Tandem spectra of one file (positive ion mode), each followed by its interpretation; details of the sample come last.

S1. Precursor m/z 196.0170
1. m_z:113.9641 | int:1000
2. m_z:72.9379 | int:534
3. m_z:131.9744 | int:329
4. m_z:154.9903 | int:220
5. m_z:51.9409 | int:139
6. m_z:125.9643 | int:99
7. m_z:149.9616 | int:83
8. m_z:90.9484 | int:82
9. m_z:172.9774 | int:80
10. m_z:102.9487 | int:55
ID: Likely inorganic or metal-containing ion. Retention time: 12.3 min.

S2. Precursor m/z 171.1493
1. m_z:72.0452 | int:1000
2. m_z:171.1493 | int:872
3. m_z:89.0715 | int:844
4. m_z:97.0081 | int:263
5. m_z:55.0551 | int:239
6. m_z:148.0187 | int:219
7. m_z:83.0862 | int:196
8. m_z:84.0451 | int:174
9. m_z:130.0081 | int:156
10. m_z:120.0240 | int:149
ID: Likely formula C9H18N2O ([M+H]+, ion C9H19N2O+). Retention time: 12.3 min.
Annotated peaks: 55.0551 C4H7+ | 72.0452 C3H6NO+ | 83.0862 C6H11+ | 84.0451 C4H6NO+ | 89.0715 C3H9N2O+ | 171.1493 C9H19N2O+ precursor
Chance of each structure for C9H18N2O [M+H]+: 3-Cyclohexyl-1,1-dimethylurea, CN(C)C(=O)NC1CCCCC1: 49% | other: 51%

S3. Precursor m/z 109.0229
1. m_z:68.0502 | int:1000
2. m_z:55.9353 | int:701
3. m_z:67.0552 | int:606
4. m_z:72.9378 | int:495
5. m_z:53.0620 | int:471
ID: Likely inorganic or metal-containing ion. A better scan would help confirm this. Retention time: 12.4 min.

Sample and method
Species: Mus musculus
Acquired on: Q Exactive
Preparation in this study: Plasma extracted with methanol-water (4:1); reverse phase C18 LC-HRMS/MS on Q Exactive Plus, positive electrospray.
This injection: treatment: antibiotics; method: C18 positive, Q Exactive Plus; health: healthy; material: blood plasma; extract: methanol-water (4:1); strain: C57Bl/6j
Project: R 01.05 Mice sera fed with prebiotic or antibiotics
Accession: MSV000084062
